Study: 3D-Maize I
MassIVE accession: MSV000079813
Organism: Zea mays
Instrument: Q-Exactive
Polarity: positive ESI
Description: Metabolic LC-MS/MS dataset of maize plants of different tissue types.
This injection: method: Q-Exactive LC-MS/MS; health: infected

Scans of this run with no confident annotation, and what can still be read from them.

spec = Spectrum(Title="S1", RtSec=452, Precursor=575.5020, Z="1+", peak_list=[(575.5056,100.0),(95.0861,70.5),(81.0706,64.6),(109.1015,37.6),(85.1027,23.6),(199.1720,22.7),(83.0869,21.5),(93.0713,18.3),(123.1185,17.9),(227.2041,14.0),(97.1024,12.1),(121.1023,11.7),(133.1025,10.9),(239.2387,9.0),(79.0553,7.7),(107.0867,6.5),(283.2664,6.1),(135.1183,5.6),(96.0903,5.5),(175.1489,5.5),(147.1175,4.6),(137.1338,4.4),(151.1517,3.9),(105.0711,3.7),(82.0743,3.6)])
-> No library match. Tentative formulas, best first: C37H67O4+ 0.56. Top candidate: [M+H]+ of C37H66O4. Under C37H67O4+: main product ions: 239.2387 C16H31O+, 175.1489 C13H19+, 147.1175 C11H15+, 137.1338 C10H17+, 133.1025 C10H13+, 121.1023 C9H13+, 109.1015 C8H13+, 107.0867 C8H11+, 105.0711 C8H9+, 97.1024 C7H13+, 95.0861 C7H11+, 81.0706 C6H9+, 79.0553 C6H7+.

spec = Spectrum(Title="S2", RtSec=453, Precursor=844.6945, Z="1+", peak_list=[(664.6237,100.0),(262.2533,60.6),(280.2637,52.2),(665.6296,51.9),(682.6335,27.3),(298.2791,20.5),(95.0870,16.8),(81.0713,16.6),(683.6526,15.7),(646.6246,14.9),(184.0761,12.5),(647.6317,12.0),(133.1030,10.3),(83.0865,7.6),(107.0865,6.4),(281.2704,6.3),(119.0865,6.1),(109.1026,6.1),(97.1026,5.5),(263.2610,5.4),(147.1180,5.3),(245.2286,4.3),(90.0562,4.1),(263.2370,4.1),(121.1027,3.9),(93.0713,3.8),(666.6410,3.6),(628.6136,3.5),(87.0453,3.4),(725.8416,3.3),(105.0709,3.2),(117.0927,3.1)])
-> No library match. No confident formula. By mass alone: 147.1180 C11H15+, 119.0865 C9H11+, 107.0865 C8H11+, 83.0865 C6H11+.

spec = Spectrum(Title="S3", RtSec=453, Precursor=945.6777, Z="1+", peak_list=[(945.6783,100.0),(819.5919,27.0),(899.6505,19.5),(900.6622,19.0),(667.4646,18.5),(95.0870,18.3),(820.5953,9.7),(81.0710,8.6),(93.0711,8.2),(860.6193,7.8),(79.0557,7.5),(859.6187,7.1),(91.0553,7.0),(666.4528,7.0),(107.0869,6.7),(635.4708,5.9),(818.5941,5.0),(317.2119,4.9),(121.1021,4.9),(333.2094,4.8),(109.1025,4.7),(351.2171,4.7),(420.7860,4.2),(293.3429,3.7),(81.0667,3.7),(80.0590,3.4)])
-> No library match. No confident formula. Losses from the precursor: CH3NO to 900.6622. By mass alone: 121.1021 C9H13+, 91.0553 C7H7+, 81.0710 C6H9+.

spec = Spectrum(Title="S4", RtSec=454, Precursor=804.5507, Z="1+", peak_list=[(146.9818,100.0,"C2H5NaO4P+"),(621.4855,41.4),(86.0970,40.9,"C5H12N+"),(745.4775,25.8,"C41H71NaO8P+"),(804.5510,24.8,"C44H80NNaO8P+ (precursor)"),(622.4891,21.4),(746.4819,13.0),(81.0705,11.7,"C6H9+"),(95.0861,10.7,"C7H11+"),(599.5029,8.3),(623.4970,6.9),(109.1015,5.0,"C8H13+"),(600.5076,4.5,"C33H72NNaO4P+"),(747.4885,4.3),(465.2369,3.9),(79.0549,3.8),(93.0704,3.7),(123.1170,3.5),(107.0859,3.3)])
-> Tentatively the lipid PC 36:4 (C44H80NO8P, [M+Na]+).

spec = Spectrum(Title="S5", RtSec=454, Precursor=695.5614, Z="1+", peak_list=[(695.5604,100.0,"C43H76NaO5+ (precursor)"),(317.2085,92.1,"C18H30NaO3+"),(333.2034,69.7,"C18H30NaO4+"),(453.2968,62.9,"C27H42NaO4+"),(415.2818,59.8,"C24H40NaO4+"),(597.4848,45.1,"C37H66NaO4+"),(247.1305,33.3,"C13H20NaO3+"),(315.1928,33.0,"C18H28NaO3+"),(121.0626,31.2,"C6H10NaO+"),(207.0989,26.5,"C10H16NaO3+"),(120.9663,24.1),(81.0705,21.9,"C6H9+"),(454.2999,21.6),(598.4904,21.5),(95.0870,21.1),(398.2784,21.1,"C24H39NaO3+•"),(416.2845,21.0),(609.4861,20.7,"C38H66NaO4+"),(427.2822,19.6,"C25H40NaO4+"),(677.5455,19.1),(272.2109,18.5),(649.5136,18.2),(318.2180,18.0),(287.1668,17.6),(569.4533,17.3,"C35H62NaO4+"),(385.3443,16.6,"C25H46NaO+"),(575.5010,16.3,"C35H68NaO4+"),(299.1986,15.5,"C18H28NaO2+"),(188.1199,15.1,"C13H16O+•"),(678.5481,14.0),(107.0108,13.9,"C4H4NaO2+"),(397.2726,13.4,"C24H38NaO3+"),(316.1981,13.0),(576.5181,11.7),(134.9838,11.6),(610.5006,11.5)])
-> Best ion formula, uncertain: C43H76NaO5+.

spec = Spectrum(Title="S6", RtSec=455, Precursor=728.5223, Z="1+", peak_list=[(599.5033,100.0,"C39H67O4+"),(600.5067,54.4),(81.0705,45.0,"C6H9+"),(95.0860,40.0,"C7H11+"),(109.1015,18.4,"C8H13+"),(93.0704,14.2,"C7H9+"),(169.0260,12.4,"C4H10O5P+"),(123.1170,11.7,"C9H15+"),(121.1014,10.5,"C9H13+"),(79.0549,10.2,"C6H7+"),(601.5115,10.1),(107.0860,9.3,"C8H11+"),(263.2366,9.1,"C18H31O+"),(133.1012,8.1,"C10H13+"),(83.0861,8.0,"C6H11+"),(91.0548,7.0,"C7H7+"),(135.1170,6.8,"C10H15+"),(161.1325,6.0,"C12H17+"),(137.1326,5.7,"C10H17+"),(337.2735,5.4,"C21H37O3+"),(105.0702,5.2,"C8H9+"),(147.1170,5.2,"C11H15+"),(97.1016,5.0,"C7H13+"),(119.0859,4.7,"C9H11+"),(113.0002,4.5,"CH6O4P+"),(149.1326,4.4,"C11H17+"),(175.1478,4.0),(163.1479,3.5),(82.0739,3.1),(245.2265,3.1)])
-> Likely CCCCCC=CCC=CCCCCCCCC(=O)OCC(COP(=O)(O)OC)OC(=O)CCCCCCCC=CCC=CCCCCC or a close isomer (C40H71O8P, [M+NH4]+).
Structure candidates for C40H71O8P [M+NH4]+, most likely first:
- CCCCCC=CCC=CCCCCCCCC(=O)OCC(COP(=O)(O)OC)OC(=O)CCCCCCCC=CCC=CCCCCC (0.72)
- CCC=CCC=CCC=CCCCCCCCCCC(=O)OC(COC(=O)CCCCCCCC=CCCCCCC)COP(=O)(O)OC (0.03)
- none of these (0.25)

spec = Spectrum(Title="S7", RtSec=456, Precursor=690.6047, Z="1+", peak_list=[(93.0703,100.0,"C7H9+"),(81.0705,75.2,"C6H9+"),(95.0860,73.6,"C7H11+"),(109.1015,47.5,"C8H13+"),(149.1324,33.8,"C11H17+"),(107.0859,33.8,"C8H11+"),(575.5033,32.2,"C37H67O4+"),(83.0861,31.5,"C6H11+"),(121.1013,29.8,"C9H13+"),(135.1169,25.3,"C10H15+"),(91.0547,23.9,"C7H7+"),(123.1170,21.8,"C9H15+"),(79.0548,21.1,"C6H7+"),(105.0702,20.7,"C8H9+"),(576.5051,19.4),(97.1015,18.9,"C7H13+"),(119.0856,17.1,"C9H11+"),(85.1018,15.4,"C6H13+"),(133.1015,14.5,"C10H13+"),(147.1167,13.0,"C11H15+"),(111.1173,12.3,"C8H15+"),(549.4866,11.9,"C35H65O4+"),(95.0506,11.0),(111.0809,9.6,"C7H11O+"),(277.2159,9.3,"C18H29O2+"),(131.0871,9.1),(145.1011,8.7,"C11H13+"),(159.1170,8.5,"C12H15+"),(163.1503,7.8),(94.0745,7.7),(447.3557,7.7),(96.0904,7.4),(561.4994,7.1),(137.1338,6.8,"C10H17+"),(535.3411,6.8),(550.5024,6.6)])
-> Best ion formula, uncertain: C43H80NO5+.

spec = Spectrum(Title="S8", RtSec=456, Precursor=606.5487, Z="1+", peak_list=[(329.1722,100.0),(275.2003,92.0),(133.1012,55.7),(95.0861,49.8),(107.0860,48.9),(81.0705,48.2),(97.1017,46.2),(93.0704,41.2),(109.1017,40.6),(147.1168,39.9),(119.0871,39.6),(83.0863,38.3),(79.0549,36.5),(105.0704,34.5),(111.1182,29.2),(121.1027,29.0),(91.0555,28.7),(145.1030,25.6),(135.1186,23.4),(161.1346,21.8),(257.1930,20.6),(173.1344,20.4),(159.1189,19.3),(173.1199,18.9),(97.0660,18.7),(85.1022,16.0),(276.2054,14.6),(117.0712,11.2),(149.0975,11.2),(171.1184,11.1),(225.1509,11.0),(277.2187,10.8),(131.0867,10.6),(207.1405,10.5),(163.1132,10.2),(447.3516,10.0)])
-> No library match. No confident formula. By mass alone: 147.1168 C11H15+, 133.1012 C10H13+, 131.0867 C10H11+, 109.1017 C8H13+, 107.0860 C8H11+, 105.0704 C8H9+, 97.1017 C7H13+, 95.0861 C7H11+, 93.0704 C7H9+, 85.1022 C6H13+, 83.0863 C6H11+, 81.0705 C6H9+, 79.0549 C6H7+.

spec = Spectrum(Title="S9", RtSec=457, Precursor=733.4767, Z="1+", peak_list=[(134.9818,100.0,"CH5NaO4P+"),(621.4847,74.1),(622.4883,40.3),(733.4760,31.7,"C40H71NaO8P+ (precursor)"),(81.0705,20.0,"C6H9+"),(95.0860,16.7,"C7H11+"),(599.5030,12.8),(623.4949,7.2),(600.5067,7.2),(453.2377,7.1,"C22H39NaO6P+"),(109.1014,6.9,"C8H13+"),(93.0704,5.4,"C7H9+"),(79.0548,4.4,"C6H7+"),(123.1169,4.2,"C9H15+"),(107.0859,3.8),(121.1013,3.7),(83.0862,3.5),(184.0731,3.4),(133.1011,3.0)])
-> [M+Na]+ of C40H71O8P; a weak lead is CCCCCC=CCC=CCCCCCCCC(=O)OCC(COP(=O)(O)OC)OC(=O)CCCCCCCC=CCC=CCCCCC or something close to it. This scan alone may not settle the call.
Structure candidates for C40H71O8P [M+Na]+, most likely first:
- CCCCCC=CCC=CCCCCCCCC(=O)OCC(COP(=O)(O)OC)OC(=O)CCCCCCCC=CCC=CCCCCC (0.58)
- CCC=CCC=CCC=CCCCCCCCCCC(=O)OC(COC(=O)CCCCCCCC=CCCCCCC)COP(=O)(O)OC (0.03)
- none of these (0.39)

spec = Spectrum(Title="S10", RtSec=457, Precursor=268.1152, Z="1+", peak_list=[(186.1124,100.0,"C9H16NO3+"),(172.0968,65.2,"C8H14NO3+"),(101.0601,57.3,"C5H9O2+"),(87.0446,42.5,"C4H7O2+"),(187.1186,12.4),(173.1025,5.6),(98.9855,5.4),(208.0970,5.3,"C11H14NO3+"),(194.0811,4.4,"C10H12NO3+")])
-> Ion C11H19NNaO5+, likely [M+Na]+ of C11H19NO5; structure open. Another ion of the same compound would help confirm this.

spec = Spectrum(Title="S11", RtSec=457, Precursor=254.0995, Z="1+", peak_list=[(172.0968,100.0,"C8H14NO3+"),(87.0446,52.9,"C4H7O2+"),(254.0994,14.0,"C10H17NNaO5+ (precursor)"),(173.1003,12.3),(186.1123,7.6,"C9H16NO3+"),(194.0789,5.7,"C8H13NNaO3+"),(101.0601,4.7,"C5H9O2+")])
-> [M+Na]+ of C10H17NO5; best candidate, uncertain: 2-[acetyl(2-acetyloxyethyl)amino]ethyl acetate, CC(=O)OCCN(CCOC(C)=O)C(C)=O. Class: Carboxylic acids and derivatives.
Structure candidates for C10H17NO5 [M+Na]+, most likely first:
- 2-[acetyl(2-acetyloxyethyl)amino]ethyl acetate, CC(=O)OCCN(CCOC(C)=O)C(C)=O (0.65)
- none of these (0.35)

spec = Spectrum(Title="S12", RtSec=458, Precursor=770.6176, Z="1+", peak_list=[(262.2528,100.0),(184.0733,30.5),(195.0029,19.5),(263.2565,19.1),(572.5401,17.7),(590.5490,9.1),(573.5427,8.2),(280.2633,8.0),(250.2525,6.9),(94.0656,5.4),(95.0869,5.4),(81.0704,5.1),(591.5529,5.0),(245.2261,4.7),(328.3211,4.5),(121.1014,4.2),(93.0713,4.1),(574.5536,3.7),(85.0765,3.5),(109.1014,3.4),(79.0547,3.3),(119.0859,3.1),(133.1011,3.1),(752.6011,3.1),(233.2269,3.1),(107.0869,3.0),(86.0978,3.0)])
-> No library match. No confident formula. By mass alone: 94.0656 C6H8N+, 81.0704 C6H9+.

spec = Spectrum(Title="S13", RtSec=458, Precursor=575.5034, Z="1+", peak_list=[(575.5043,100.0,"C37H67O4+ (precursor)"),(81.0705,61.1,"C6H9+"),(95.0871,60.6),(109.1015,31.7,"C8H13+"),(83.0862,20.5,"C6H11+"),(123.1173,18.4,"C9H15+"),(85.1027,16.2),(283.2675,12.5),(263.2408,11.9),(97.1026,11.7),(255.2358,11.3),(93.0713,11.1),(107.0867,9.4,"C8H11+"),(137.1340,5.4),(239.2400,5.3),(79.0554,5.0,"C6H7+"),(135.1187,4.9),(133.1028,4.6),(105.0712,4.6),(161.1347,4.2),(111.1181,4.0,"C8H15+"),(121.1027,3.9),(91.0552,3.8,"C7H7+"),(284.2686,3.4),(546.2639,3.3),(420.4511,3.1),(149.1340,3.0),(319.9836,3.0),(265.2842,2.8),(256.2385,2.6),(272.2234,2.6),(101.1115,2.5)])
-> Best ion formula, uncertain: C37H67O4+. The call may need more than this one scan.

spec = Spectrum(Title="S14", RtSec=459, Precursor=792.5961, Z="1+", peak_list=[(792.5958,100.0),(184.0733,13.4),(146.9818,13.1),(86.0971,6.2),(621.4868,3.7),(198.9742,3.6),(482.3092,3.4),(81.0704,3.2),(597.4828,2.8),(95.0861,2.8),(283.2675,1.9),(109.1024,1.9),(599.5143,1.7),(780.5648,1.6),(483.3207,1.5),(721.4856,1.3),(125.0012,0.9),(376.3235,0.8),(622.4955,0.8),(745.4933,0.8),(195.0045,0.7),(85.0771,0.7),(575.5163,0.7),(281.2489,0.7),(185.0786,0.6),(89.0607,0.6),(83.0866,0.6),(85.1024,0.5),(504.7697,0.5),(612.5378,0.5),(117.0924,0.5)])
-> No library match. No confident formula. By mass alone: 109.1024 C8H13+, 95.0861 C7H11+, 86.0971 C5H12N+, 85.0771 C4H9N2+, 81.0704 C6H9+.

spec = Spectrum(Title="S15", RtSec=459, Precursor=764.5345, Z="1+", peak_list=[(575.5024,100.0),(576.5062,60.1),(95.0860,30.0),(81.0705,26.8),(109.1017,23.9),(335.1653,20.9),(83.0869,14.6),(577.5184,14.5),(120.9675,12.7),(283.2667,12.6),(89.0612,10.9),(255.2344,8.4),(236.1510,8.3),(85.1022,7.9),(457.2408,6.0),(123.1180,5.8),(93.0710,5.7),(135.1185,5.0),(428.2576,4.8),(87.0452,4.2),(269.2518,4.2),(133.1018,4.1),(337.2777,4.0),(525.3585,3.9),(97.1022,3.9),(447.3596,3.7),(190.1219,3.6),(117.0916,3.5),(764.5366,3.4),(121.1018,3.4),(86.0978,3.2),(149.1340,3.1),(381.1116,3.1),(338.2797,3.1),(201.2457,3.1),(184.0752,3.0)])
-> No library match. No confident formula. By mass alone: 123.1180 C9H15+, 109.1017 C8H13+, 95.0860 C7H11+, 93.0710 C7H9+, 85.1022 C6H13+, 81.0705 C6H9+.

spec = Spectrum(Title="S16", RtSec=461, Precursor=695.5600, Z="1+", peak_list=[(597.4844,100.0,"C37H66NaO4+"),(120.9662,63.5),(598.4901,53.5),(695.5626,52.9,"C43H76NaO5+ (precursor)"),(575.5024,43.3),(81.0704,41.0,"C6H9+"),(95.0859,38.5,"C7H11+"),(576.5180,29.6),(134.9835,25.2),(109.1027,24.9),(349.2049,24.9),(317.2139,24.6,"C20H29O3+"),(599.5106,20.8),(315.1977,20.4,"C20H27O3+"),(333.2093,19.5),(583.4792,18.0),(191.1066,15.6,"C12H15O2+"),(123.1181,14.1,"C9H15+"),(316.2020,9.5),(335.2222,9.2),(107.0869,8.8),(207.1015,8.5,"C12H15O3+"),(85.1020,8.3,"C6H13+"),(83.0865,8.2,"C6H11+"),(97.1025,7.9),(570.4628,7.6),(649.5275,7.3),(569.4594,7.0,"C37H61O4+"),(427.2891,6.8),(107.0119,6.7),(453.3024,6.5),(287.1639,6.5),(415.2862,6.5,"C26H39O4+"),(93.0712,6.4,"C7H9+"),(117.0921,6.2,"C6H13O2+"),(650.5326,5.9)])
-> Best ion formula, uncertain: C43H76NaO5+.
